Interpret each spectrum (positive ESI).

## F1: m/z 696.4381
- tall (above 25% of base peak): 89.0599 [C4H9O2+ (piece *CCOCCO)] / 133.0861 [C6H13O3+ (piece *CCOCCOCCO)]
- medium (5-25%): 87.0443 [C4H7O2+] / 131.0704 [C6H11O3+] / 177.1122 [C8H17O4+ (piece *CCOCCOCCOCCO)]
- short (below 5%): 679.4105 [C30H63O16+]
Interpretation: Likely HO-PEG15-OH, OCCOCCOCCOCCOCCOCCOCCOCCOCCOCCOCCOCCOCCOCCOCCO (C30H62O16, [M+NH4]+). Likely class: Organooxygen compounds. Elutes at 140 s.
Candidates for C30H62O16 [M+NH4]+, with the chance of each: HO-PEG15-OH, OCCOCCOCCOCCOCCOCCOCCOCCOCCOCCOCCOCCOCCOCCOCCO (0.89); not listed (0.11)

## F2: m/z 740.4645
- tall (above 25% of base peak): 89.0599 [C4H9O2+ (piece *CCOCCO)] / 133.0860 [C6H13O3+ (piece *CCOCCOCCO)]
- medium (5-25%): 87.0443 [C4H7O2+] / 131.0702 [C6H11O3+] / 177.1125 [C8H17O4+ (piece *CCOCCOCCOCCO)] / 201.1091 / 278.9418 / 455.0968 / 658.5700
- short (below 5%): 89.0110 / 130.0059 / 191.9937
Interpretation: Likely HO-PEG16-OH, OCCOCCOCCOCCOCCOCCOCCOCCOCCOCCOCCOCCOCCOCCOCCOCCO (C32H66O17, [M+NH4]+). Likely class: Organooxygen compounds. Elutes at 141 s.
Candidates for C32H66O17 [M+NH4]+, with the chance of each: HO-PEG16-OH, OCCOCCOCCOCCOCCOCCOCCOCCOCCOCCOCCOCCOCCOCCOCCOCCO (0.82); not listed (0.18)

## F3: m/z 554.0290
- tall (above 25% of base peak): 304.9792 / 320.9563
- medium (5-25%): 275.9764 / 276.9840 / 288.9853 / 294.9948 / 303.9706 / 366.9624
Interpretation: Likely inorganic or metal-containing ion. Elutes at 144 s.

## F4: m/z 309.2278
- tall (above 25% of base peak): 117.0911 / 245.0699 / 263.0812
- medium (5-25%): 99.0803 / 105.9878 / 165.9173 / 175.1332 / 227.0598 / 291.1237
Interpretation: C15H33O6+; most likely C15H32O6 as [M+H]+. No structure assigned. Elutes at 158 s.

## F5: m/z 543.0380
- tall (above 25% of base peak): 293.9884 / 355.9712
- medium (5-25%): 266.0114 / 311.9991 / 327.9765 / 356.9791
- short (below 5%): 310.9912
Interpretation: Likely inorganic or metal-containing ion. Elutes at 165 s.

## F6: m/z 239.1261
- tall (above 25% of base peak): 89.0598 [C4H9O2+] / 123.0416 [C5H8NaO2+] / 123.0805 [C8H11O+] / 165.0887 [C8H14NaO2+] / 239.1258 [C11H20NaO4+ precursor]
- medium (5-25%): 83.0104 [C2H4NaO2+] / 121.1013 [C9H13+] / 125.0210 [C4H6NaO3+] / 133.0861 [C6H13O3+] / 133.1008 [C10H13+] / 163.0751 / 181.0849
- short (below 5%): 94.9814 / 163.1114 [C11H15O+]
Interpretation: C11H20NaO4+; most likely C11H20O4 as [M+Na]+. No structure assigned. Elutes at 166 s.

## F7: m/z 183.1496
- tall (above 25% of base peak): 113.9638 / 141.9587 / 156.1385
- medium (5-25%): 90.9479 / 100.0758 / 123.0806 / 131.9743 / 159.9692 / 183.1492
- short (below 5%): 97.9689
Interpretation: Best ion formula, uncertain: C10H19N2O+. The call may need more than this one scan. Much of the strong signal is not assigned to this ion. Elutes at 179 s.

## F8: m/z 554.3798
- tall (above 25% of base peak): 129.0659 [C5H9N2O2+] / 130.0500 [C5H8NO3+] / 147.0765 [C5H11N2O3+] / 319.2425 / 337.2528 / 483.3221 [C29H43N2O4+] / 501.3326 [C29H45N2O5+] / 519.3432 [C29H47N2O6+] / 537.3536 [C29H49N2O7+]
- medium (5-25%): 83.0606 [C4H7N2+] / 84.0446 [C4H6NO+] / 101.0710 [C4H9N2O+] / 209.1325 [C16H17+] / 213.1642 [C16H21+] / 223.1480 [C17H19+] / 227.1439 [C16H19O+] / 295.2059 [C21H27O+] / 466.2982
Interpretation: [M+NH4]+ of C29H48N2O7; best candidate, uncertain: Gln-CA, CC(CCC(=O)NC(CCC(N)=O)C(=O)O)C1CCC2C3C(O)CC4CC(O)CCC4(C)C3CC(O)C12C. Likely class: Steroids and steroid derivatives. Elutes at 208 s.
Candidates for C29H48N2O7 [M+NH4]+, with the chance of each: Gln-CA, CC(CCC(=O)NC(CCC(N)=O)C(=O)O)C1CCC2C3C(O)CC4CC(O)CCC4(C)C3CC(O)C12C (0.63); not listed (0.37)

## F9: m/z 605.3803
- tall (above 25% of base peak): 152.0708 [C8H10NO2+] / 198.0762 [C9H12NO4+] / 319.2423 [C24H31+] / 337.2527 [C24H33O+] / 534.3215 [C33H44NO5+] / 552.3322 [C33H46NO6+]
- medium (5-25%): 181.0496 [C9H9O4+] / 209.1326 [C16H17+] / 213.1641 [C16H21+] / 227.1434 [C16H19O+] / 227.1780 / 280.1183 [C14H18NO5+] / 570.3422 [C33H48NO7+] / 588.3537 [C33H50NO8+]
- short (below 5%): 199.1481 [C15H19+] / 225.1638 [C17H21+] / 237.1654 / 295.2061 [C21H27O+]
Interpretation: Likely Ldopa-ca, CC(CCC(=O)NC(Cc1ccc(O)c(O)c1)C(=O)O)C1CCC2C3C(O)CC4CC(O)CCC4(C)C3CC(O)C12C or a close isomer (C33H49NO8, [M+NH4]+). Likely class: Steroids and steroid derivatives. Elutes at 233 s.
Candidates for C33H49NO8 [M+NH4]+, with the chance of each: Ldopa-ca, CC(CCC(=O)NC(Cc1ccc(O)c(O)c1)C(=O)O)C1CCC2C3C(O)CC4CC(O)CCC4(C)C3CC(O)C12C (0.28); LDOPA-gMCA, CC(CCC(=O)NC(Cc1ccc(O)c(O)c1)C(=O)O)C1CCC2C3C(O)C(O)C4CC(O)CCC4(C)C3CCC12C (in silico) (0.11); not listed (0.61)

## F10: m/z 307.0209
- tall (above 25% of base peak): 203.0274 [C10H7N2OS+] / 219.9888 [C10H6NOS2+] / 261.0153 [C12H9N2OS2+] / 307.0208 [C13H11N2O3S2+ precursor]
- medium (5-25%): 229.0433 [C12H9N2OS+]
- short (below 5%): 86.9900 [C3H3OS+] / 105.0006 [C3H5O2S+] / 141.9780 [C5H4NS2+] / 263.0317 [C12H11N2OS2+]
Interpretation: [M+H]+ of C13H10N2O3S2; best candidate, uncertain: O=C(O)C1CSC(c2csc(-c3ccccc3O)n2)=N1. Likely class: Carboxylic acids and derivatives. Elutes at 233 s.
Candidates for C13H10N2O3S2 [M+H]+, with the chance of each: O=C(O)C1CSC(c2csc(-c3ccccc3O)n2)=N1 (0.55); C=COc1ccc2nc(C3=NC(C(=O)O)CS3)sc2c1 (0.06); O=C(O)C1CSC(C=Cc2nc3ccc(O)cc3s2)=N1 (0.03); not listed (0.36)

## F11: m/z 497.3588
- tall (above 25% of base peak): 319.2422 [C24H31+] / 337.2527 [C24H33O+] / 426.3004 [C27H40NO3+] / 444.3109 [C27H42NO4+]
- medium (5-25%): 90.0551 [C3H8NO2+] / 172.0969 [C8H14NO3+] / 209.1325 [C16H17+] / 213.1638 [C16H21+] / 227.1431 [C16H19O+] / 462.3217 [C27H44NO5+] / 480.3320 [C27H46NO6+]
- short (below 5%): 211.1488 [C16H19+] / 227.1786
Interpretation: Tentatively CC(CCC(=O)NCCC(=O)O)C1CCC2C3C(O)CC4CC(O)CCC4(C)C3CC(O)C12C or a related isomer (C27H45NO6, [M+NH4]+). Likely class: Steroids and steroid derivatives. Elutes at 236 s.

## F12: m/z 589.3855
- tall (above 25% of base peak): 136.0759 [C8H10NO+] / 165.0548 [C9H9O3+] / 182.0813 [C9H12NO3+] / 319.2426 [C24H31+] / 337.2528 [C24H33O+] / 518.3265 [C33H44NO4+] / 536.3381 [C33H46NO5+]
- medium (5-25%): 147.1169 [C11H15+] / 209.1326 [C16H17+] / 213.1641 [C16H21+] / 227.1433 [C16H19O+] / 227.1792 [C17H23+] / 264.1235 [C14H18NO4+] / 554.3471 [C33H48NO6+] / 572.3593 [C33H50NO7+]
- short (below 5%): 211.1488 [C16H19+]
Interpretation: Likely Tyr-CA, CC(CCC(=O)NC(Cc1ccc(O)cc1)C(=O)O)C1CCC2C3C(O)CC4CC(O)CCC4(C)C3CC(O)C12C or a close isomer (C33H49NO7, [M+NH4]+). Likely class: Steroids and steroid derivatives. Elutes at 247 s.
Candidates for C33H49NO7 [M+NH4]+, with the chance of each: Tyr-CA, CC(CCC(=O)NC(Cc1ccc(O)cc1)C(=O)O)C1CCC2C3C(O)CC4CC(O)CCC4(C)C3CC(O)C12C (0.23); not listed (0.77)

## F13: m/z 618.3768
- tall (above 25% of base peak): 182.0927 [C8H12N3O2+] / 228.0981 [C9H14N3O4+] / 564.3436 [C33H46N3O5+] / 582.3550 [C33H48N3O6+] / 618.3824 [C33H52N3O8+ precursor]
- medium (5-25%): 110.0714 [C5H8N3+] / 138.1026 [C7H12N3+] / 154.0611 [C6H8N3O2+] / 156.0769 [C6H10N3O2+] / 319.2435 / 337.2534 [C24H33O+] / 600.3669 [C33H50N3O7+]
- short (below 5%): 200.0667 [C7H10N3O4+] / 295.2063 [C21H27O+] / 518.3351
Interpretation: Best ion formula, uncertain: C33H52N3O8+. Elutes at 247 s.

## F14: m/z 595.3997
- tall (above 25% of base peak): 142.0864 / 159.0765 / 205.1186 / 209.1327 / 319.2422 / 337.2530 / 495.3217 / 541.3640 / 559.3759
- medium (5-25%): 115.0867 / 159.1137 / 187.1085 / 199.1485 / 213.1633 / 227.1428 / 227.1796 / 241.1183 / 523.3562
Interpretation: Fragments with one fitting formula: 159.0765 C6H11N2O3+, 142.0864 C7H12NO2+, 115.0867 C5H11N2O+. Elutes at 251 s.

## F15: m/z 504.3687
- tall (above 25% of base peak): 86.0966 [C5H12N+] / 132.1021 [C6H14NO2+] / 209.1325 [C16H17+] / 319.2428 / 337.2528 / 468.3477 [C30H46NO3+]
- medium (5-25%): 81.0702 [C6H9+] / 159.1175 [C12H15+] / 199.1480 [C15H19+] / 213.1640 [C16H21+] / 214.1434 [C11H20NO3+] / 223.1476 [C17H19+] / 225.1638 [C17H21+] / 227.1430 [C16H19O+] / 227.1792 [C17H23+] / 295.2064 / 295.2377 / 486.3586 [C30H48NO4+]
Interpretation: Likely Leucocholic acid, CC(C)CC(NC(=O)CCC(C)C1CCC2C3C(O)CC4CC(O)CCC4(C)C3CC(O)C12C)C(=O)O or a close isomer (C30H51NO6, [M+H-H2O]+). Likely class: Steroids and steroid derivatives. Elutes at 284 s.

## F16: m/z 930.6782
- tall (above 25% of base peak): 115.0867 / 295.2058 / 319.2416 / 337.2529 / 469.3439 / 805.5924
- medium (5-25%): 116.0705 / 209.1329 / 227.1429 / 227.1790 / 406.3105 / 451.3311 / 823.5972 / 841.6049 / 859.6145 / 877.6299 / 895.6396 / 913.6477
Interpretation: Losses from the precursor: H2O + NH3 to 895.6396. Fragments with one fitting formula: 116.0705 C5H10NO2+, 115.0867 C5H11N2O+. Elutes at 315 s.

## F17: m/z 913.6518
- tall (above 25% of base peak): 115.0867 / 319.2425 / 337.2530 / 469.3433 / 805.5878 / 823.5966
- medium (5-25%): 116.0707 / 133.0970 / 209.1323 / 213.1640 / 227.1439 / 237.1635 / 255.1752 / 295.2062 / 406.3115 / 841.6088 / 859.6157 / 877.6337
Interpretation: Fragments with one fitting formula: 133.0970 C5H13N2O2+, 116.0707 C5H10NO2+, 115.0867 C5H11N2O+. Elutes at 316 s.

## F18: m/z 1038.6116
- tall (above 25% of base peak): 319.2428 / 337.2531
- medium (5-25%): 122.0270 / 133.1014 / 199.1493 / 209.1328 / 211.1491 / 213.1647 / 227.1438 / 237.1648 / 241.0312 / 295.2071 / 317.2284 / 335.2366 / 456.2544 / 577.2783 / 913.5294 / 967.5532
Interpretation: Fragments with one fitting formula: 133.1014 C10H13+. Elutes at 318 s.

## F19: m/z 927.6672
- tall (above 25% of base peak): 84.0810 [C5H10N+] / 319.2420 [C24H31+] / 337.2527 [C24H33O+] / 483.3571 [C30H47N2O3+]
- medium (5-25%): 129.1026 [C6H13N2O+] / 130.0863 [C6H12NO2+] / 147.1131 [C6H15N2O2+] / 209.1333 [C16H17+] / 227.1433 [C16H19O+] / 227.1789 [C17H23+] / 255.1750 [C18H23O+] / 295.2059 [C21H27O+] / 420.3272 [C29H42NO+] / 819.6011 / 837.6124 / 855.6197 / 873.6342 [C54H85N2O7+] / 891.6472 [C54H87N2O8+]
Interpretation: [M+H]+ of C54H90N2O10; best candidate, uncertain: CC(CCC(=O)NCCCCC(NC(=O)CCC(C)C1CCC2C3C(O)CC4CC(O)CCC4(C)C3CC(O)C12C)C(=O)O)C1CCC2C3C(O)CC4CC(O)CCC4(C)C3CC(O)C12C. Likely class: Steroids and steroid derivatives. Elutes at 323 s.
Candidates for C54H90N2O10 [M+H]+, with the chance of each: CC(CCC(=O)NCCCCC(NC(=O)CCC(C)C1CCC2C3C(O)CC4CC(O)CCC4(C)C3CC(O)C12C)C(=O)O)C1CCC2C3C(O)CC4CC(O)CCC4(C)C3CC(O)C12C (0.65); not listed (0.35)

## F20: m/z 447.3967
- tall (above 25% of base peak): 82.9895 [H4O3P+] / 85.1014 [C6H13+]
- medium (5-25%): 90.9769 / 99.1171 [C7H15+] / 158.9640 / 406.3332
- short (below 5%): 347.7958 / 414.9870
Interpretation: Best ion formula, uncertain: C26H56O3P+. Elutes at 477 s.
Candidates for C26H55O3P [M+H]+, with the chance of each: ditridecyl hydrogen phosphite, CCCCCCCCCCCCCOP(O)OCCCCCCCCCCCCC (0.21); didodecyl ethyl phosphite, CCCCCCCCCCCCOP(OCC)OCCCCCCCCCCCC (0.07); not listed (0.72)

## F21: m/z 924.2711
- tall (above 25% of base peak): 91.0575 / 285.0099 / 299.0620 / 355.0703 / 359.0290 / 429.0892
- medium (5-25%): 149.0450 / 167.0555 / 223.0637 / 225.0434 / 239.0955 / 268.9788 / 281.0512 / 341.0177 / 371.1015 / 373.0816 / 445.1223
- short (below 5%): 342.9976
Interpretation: Likely siloxane background ion. Elutes at 491 s.

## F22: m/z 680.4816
- tall (above 25% of base peak): 383.1408 [C22H24O4P+] / 439.2036 [C26H32O4P+] / 495.2661 [C30H40O4P+] / 551.3289 [C34H48O4P+] / 607.3928 [C38H56O4P+] / 663.4543 [C42H64O4P+]
- medium (5-25%): 327.0781 [C18H16O4P+]
Interpretation: Likely Tris(2,4-di-tert-butylphenyl)phosphate, CC(C)(C)c1ccc(OP(=O)(Oc2ccc(C(C)(C)C)cc2C(C)(C)C)Oc2ccc(C(C)(C)C)cc2C(C)(C)C)c(C(C)(C)C)c1 (C42H63O4P, [M+NH4]+). Likely class: Organic phosphoric acids and derivatives. Elutes at 498 s.
Candidates for C42H63O4P [M+NH4]+, with the chance of each: Tris(2,4-di-tert-butylphenyl)phosphate, CC(C)(C)c1ccc(OP(=O)(Oc2ccc(C(C)(C)C)cc2C(C)(C)C)Oc2ccc(C(C)(C)C)cc2C(C)(C)C)c(C(C)(C)C)c1 (0.84); not listed (0.16)

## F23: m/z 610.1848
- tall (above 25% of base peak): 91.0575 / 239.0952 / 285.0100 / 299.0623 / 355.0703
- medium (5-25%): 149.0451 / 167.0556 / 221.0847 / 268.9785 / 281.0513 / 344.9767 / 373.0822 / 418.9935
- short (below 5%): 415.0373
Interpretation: Likely siloxane background ion. Elutes at 499 s.

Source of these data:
Acquired on: Q Exactive
Material: synthetic conjugated bile acid mixture (bile acids CA, CDCA, DCA, HDCA, UDCA, aMCA, bMCA, gMCA with amino acids)
Run type: standard
Method: Q Exactive, positive mode LC-MS/MS
Study: Synthetic Conjugated Bile Acid Mixtures qexactive
